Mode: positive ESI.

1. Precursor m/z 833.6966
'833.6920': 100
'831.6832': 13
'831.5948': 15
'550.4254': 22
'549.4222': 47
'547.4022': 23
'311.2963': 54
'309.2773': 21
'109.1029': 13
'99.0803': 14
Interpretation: Fragments with one fitting formula: 99.0803 C6H11O+. Formula: undetermined. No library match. It comes off at 13.1 min.

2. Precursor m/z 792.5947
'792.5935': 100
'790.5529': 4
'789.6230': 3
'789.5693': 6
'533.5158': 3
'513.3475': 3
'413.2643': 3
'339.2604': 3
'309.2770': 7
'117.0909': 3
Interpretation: Composition C44H83NNaO9+; not identified further. This ion alone may not settle the call. It comes off at 12.0 min.

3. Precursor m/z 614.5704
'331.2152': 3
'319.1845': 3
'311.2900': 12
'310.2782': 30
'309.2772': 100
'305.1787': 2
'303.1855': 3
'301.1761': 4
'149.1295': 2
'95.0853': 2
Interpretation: Ion C37H76NO5+, likely [M+NH4]+ of C37H72O5; structure open. It comes off at 12.2 min.
Assigned peaks: 309.2772 C20H37O2+

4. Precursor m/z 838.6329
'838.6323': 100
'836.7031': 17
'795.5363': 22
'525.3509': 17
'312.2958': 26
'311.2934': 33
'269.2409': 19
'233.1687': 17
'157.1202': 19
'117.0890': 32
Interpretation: Ion formula probably C46H89NNaO10+. This ion alone may not settle the call. It comes off at 12.7 min.

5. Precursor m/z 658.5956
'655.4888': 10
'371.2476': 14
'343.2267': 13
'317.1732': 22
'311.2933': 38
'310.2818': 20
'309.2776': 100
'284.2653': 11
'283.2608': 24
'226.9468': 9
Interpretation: Formula candidates: C39H80NO6+ 0.71. If right, neutral C39H76O6, [M+NH4]+. Under C39H80NO6+: fragments: 311.2933 C20H39O2+, 309.2776 C20H37O2+. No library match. It comes off at 12.8 min.

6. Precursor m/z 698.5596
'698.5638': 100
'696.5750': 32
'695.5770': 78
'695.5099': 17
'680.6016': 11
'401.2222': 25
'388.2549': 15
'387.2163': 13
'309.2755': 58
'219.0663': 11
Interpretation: Formula: undetermined. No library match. It comes off at 12.3 min.

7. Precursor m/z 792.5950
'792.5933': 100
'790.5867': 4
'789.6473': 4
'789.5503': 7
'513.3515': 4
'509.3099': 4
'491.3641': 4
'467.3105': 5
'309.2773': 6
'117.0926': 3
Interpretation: Composition C44H83NNaO9+; not identified further. This ion alone may not settle the call. It comes off at 12.0 min.

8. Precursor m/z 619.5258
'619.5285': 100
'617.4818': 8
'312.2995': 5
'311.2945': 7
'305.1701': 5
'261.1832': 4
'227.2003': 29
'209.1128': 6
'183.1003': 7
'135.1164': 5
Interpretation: Ion formula probably C39H71O5+. It comes off at 11.8 min.
Assigned peaks: 135.1164 C10H15+ | 183.1003 C10H15O3+ | 227.2003 C14H27O2+ | 261.1832 C17H25O2+ | 311.2945 C20H39O2+ | 619.5285 C39H71O5+ precursor

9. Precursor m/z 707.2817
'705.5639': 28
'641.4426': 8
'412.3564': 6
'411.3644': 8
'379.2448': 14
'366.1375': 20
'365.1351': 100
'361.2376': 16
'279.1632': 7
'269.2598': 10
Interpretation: Ion formula probably C40H44NaO10+. It comes off at 13.0 min.
Assigned peaks: 361.2376 C22H33O4+ | 365.1351 C20H22NaO5+

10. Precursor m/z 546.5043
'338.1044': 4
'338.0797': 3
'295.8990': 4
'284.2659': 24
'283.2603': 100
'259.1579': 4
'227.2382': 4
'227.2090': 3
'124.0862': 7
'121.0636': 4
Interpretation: Ion formula probably C32H68NO5+. This scan alone may not settle the call. Much of the strong signal is not assigned to this ion. It comes off at 12.5 min.

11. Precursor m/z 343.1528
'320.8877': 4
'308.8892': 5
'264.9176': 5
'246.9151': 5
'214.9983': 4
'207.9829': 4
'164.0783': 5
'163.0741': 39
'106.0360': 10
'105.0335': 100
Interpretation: Likely Di(propylene glycol) dibenzoate, CC(COCC(C)OC(=O)c1ccccc1)OC(=O)c1ccccc1 or a close isomer (C20H22O5, [M+H]+). Likely class: Benzene and substituted derivatives. It comes off at 13.8 min.
Assigned peaks: 105.0335 C7H5O+ | 163.0741 C10H11O2+ (C10H12O3 lost)
Ranked candidates for C20H22O5 [M+H]+: Di(propylene glycol) dibenzoate, CC(COCC(C)OC(=O)c1ccccc1)OC(=O)c1ccccc1, p=0.29 | 2-(2-benzoyloxypropoxy)propyl benzoate, CC(COC(=O)c1ccccc1)OCC(C)OC(=O)c1ccccc1, p=0.15 | 3-(3-benzoyloxypropoxy)propyl benzoate, O=C(OCCCOCCCOC(=O)c1ccccc1)c1ccccc1, p=0.11 | 2-(1-benzoyloxypropan-2-yloxy)propyl benzoate, CC(COC(=O)c1ccccc1)OC(C)COC(=O)c1ccccc1, p=0.06 | not listed, p=0.39

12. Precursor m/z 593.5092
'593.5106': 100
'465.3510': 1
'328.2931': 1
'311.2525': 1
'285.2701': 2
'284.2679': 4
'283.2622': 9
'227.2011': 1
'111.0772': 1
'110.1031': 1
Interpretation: Ion C35H70NaO5+, likely [M+Na]+ of C35H70O5; structure open. This ion alone may not settle the call. It comes off at 12.3 min.
Assigned peaks: 111.0772 C5H12NaO+ | 227.2011 C14H27O2+ | 283.2622 C18H35O2+ | 593.5106 C35H70NaO5+ precursor

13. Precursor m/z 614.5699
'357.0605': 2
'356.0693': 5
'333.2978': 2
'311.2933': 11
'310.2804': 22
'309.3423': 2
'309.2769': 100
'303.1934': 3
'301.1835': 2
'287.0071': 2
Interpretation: Ion C37H76NO5+, likely [M+NH4]+ of C37H72O5; structure open. It comes off at 12.3 min.
Assigned peaks: 309.2769 C20H37O2+ | 311.2933 C20H39O2+

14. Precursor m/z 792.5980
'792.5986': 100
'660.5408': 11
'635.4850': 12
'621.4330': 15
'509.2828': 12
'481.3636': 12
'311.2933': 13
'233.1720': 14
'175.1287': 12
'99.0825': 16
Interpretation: Ion formula probably C44H83NNaO9+. This ion alone may not settle the call. It comes off at 12.5 min.

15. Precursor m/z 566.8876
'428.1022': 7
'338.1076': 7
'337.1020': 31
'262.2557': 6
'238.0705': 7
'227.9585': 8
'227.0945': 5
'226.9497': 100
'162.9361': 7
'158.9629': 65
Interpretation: Reads as inorganic or metal-containing ion. This scan alone may not settle the call. It comes off at 13.3 min.

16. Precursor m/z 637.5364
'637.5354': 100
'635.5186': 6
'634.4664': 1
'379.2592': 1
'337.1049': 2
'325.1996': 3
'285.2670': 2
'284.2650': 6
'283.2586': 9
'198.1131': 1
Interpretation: Ion formula probably C39H73O6+. This scan alone may not settle the call. It comes off at 12.1 min.

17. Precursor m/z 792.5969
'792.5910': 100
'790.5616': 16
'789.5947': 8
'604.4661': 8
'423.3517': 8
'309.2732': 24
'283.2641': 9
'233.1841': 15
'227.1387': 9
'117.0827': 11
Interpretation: Composition C44H83NNaO9+; not identified further. This ion alone may not settle the call. It comes off at 11.9 min.

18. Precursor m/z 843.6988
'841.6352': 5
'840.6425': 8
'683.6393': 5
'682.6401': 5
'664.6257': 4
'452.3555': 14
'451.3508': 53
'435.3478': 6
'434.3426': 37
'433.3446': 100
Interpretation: Ion formula probably C58H92NaO2+. It comes off at 11.8 min.

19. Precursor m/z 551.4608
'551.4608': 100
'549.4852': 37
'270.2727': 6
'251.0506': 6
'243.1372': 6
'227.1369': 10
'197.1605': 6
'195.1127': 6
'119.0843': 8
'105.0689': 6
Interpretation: Ion formula probably C32H64NaO5+. This ion alone may not settle the call. It comes off at 12.4 min.

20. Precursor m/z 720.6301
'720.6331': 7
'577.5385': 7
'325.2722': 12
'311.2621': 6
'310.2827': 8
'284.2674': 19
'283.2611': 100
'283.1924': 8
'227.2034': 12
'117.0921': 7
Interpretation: Formula: undetermined. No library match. It comes off at 11.8 min.

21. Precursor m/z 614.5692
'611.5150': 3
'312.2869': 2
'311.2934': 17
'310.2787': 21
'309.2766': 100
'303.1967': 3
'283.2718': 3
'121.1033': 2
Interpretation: Ion C37H76NO5+, likely [M+NH4]+ of C37H72O5; structure open. It comes off at 12.7 min.
Assigned peaks: 309.2766 C20H37O2+ | 311.2934 C20H39O2+

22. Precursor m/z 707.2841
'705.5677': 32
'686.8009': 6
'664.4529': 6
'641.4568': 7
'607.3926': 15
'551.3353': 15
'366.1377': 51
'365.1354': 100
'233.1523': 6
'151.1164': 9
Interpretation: Ion formula probably C40H44NaO10+. This scan alone may not settle the call. It comes off at 12.8 min.
Assigned peaks: 233.1523 C15H21O2+

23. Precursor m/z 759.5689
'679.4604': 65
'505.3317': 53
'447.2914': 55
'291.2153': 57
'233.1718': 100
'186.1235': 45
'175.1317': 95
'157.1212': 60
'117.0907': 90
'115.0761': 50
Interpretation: Fragments with one fitting formula: 117.0907 C6H13O2+. Formula: undetermined. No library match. It comes off at 13.0 min.

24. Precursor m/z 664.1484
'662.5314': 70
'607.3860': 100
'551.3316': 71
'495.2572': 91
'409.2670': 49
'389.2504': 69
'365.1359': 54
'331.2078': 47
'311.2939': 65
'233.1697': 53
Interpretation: Formula: undetermined. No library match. It comes off at 12.8 min.

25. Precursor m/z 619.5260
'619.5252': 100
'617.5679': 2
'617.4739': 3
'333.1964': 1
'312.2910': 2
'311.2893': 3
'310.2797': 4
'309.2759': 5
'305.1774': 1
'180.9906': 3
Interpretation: Ion formula probably C37H72NaO5+. This ion alone may not settle the call. It comes off at 12.3 min.

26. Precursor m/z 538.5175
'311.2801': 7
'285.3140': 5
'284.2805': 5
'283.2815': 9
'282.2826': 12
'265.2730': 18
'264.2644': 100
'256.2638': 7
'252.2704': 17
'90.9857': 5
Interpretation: Composition C34H68NO3+; not identified further. This scan alone may not settle the call. Much of the strong signal is not assigned to this ion. It comes off at 12.5 min.

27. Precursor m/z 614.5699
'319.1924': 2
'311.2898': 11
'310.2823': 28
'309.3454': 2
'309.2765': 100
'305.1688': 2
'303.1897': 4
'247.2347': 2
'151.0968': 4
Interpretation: Ion C37H76NO5+, likely [M+NH4]+ of C37H72O5; structure open. It comes off at 12.2 min.
Assigned peaks: 151.0968 C6H15O4+ | 309.2765 C20H37O2+

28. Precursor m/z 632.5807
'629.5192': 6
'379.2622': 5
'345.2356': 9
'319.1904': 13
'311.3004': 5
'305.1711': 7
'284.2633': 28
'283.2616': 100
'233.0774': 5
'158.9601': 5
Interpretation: Tentatively CCCCCCCCCCCCCCCC(=O)OCCOCCOCCOCCOCCCCCCCCCCCCC or a related isomer (C37H74O6, [M+NH4]+). Likely class: Fatty Acyls. This scan alone may not settle the call. It comes off at 12.4 min.
Assigned peaks: 283.2616 C18H35O2+
Ranked candidates for C37H74O6 [M+NH4]+: CCCCCCCCCCCCCCCC(=O)OCCOCCOCCOCCOCCCCCCCCCCCCC, p=0.36 | not listed, p=0.64

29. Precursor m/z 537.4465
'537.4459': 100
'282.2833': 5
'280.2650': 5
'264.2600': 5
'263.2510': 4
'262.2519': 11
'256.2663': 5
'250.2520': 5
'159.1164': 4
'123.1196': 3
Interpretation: Composition C31H62NaO5+; not identified further. This ion alone may not settle the call. It comes off at 11.7 min.

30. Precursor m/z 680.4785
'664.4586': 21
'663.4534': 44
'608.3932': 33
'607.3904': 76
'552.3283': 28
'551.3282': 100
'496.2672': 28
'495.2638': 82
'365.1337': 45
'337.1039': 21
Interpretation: [M+NH4]+ of C42H63O4P, probably Tris(2,4-di-tert-butylphenyl)phosphate, CC(C)(C)c1ccc(OP(=O)(Oc2ccc(C(C)(C)C)cc2C(C)(C)C)Oc2ccc(C(C)(C)C)cc2C(C)(C)C)c(C(C)(C)C)c1. Likely class: Organic phosphoric acids and derivatives. It comes off at 12.6 min.
Assigned peaks: 495.2638 C30H40O4P+ (C12H27N lost) | 551.3282 C34H48O4P+ (C8H19N lost) | 607.3904 C38H56O4P+ (C4H11N lost) | 663.4534 C42H64O4P+ (NH3 lost)
Ranked candidates for C42H63O4P [M+NH4]+: Tris(2,4-di-tert-butylphenyl)phosphate, CC(C)(C)c1ccc(OP(=O)(Oc2ccc(C(C)(C)C)cc2C(C)(C)C)Oc2ccc(C(C)(C)C)cc2C(C)(C)C)c(C(C)(C)C)c1, p=0.79 | not listed, p=0.21

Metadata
Species: Homo sapiens
MS platform: maXis
Study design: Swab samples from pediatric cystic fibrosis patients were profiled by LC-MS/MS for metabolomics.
Clinical group: pediatric cystic fibrosis
Method: maXis LC-MS/MS
Dataset: Pediatric CF samples
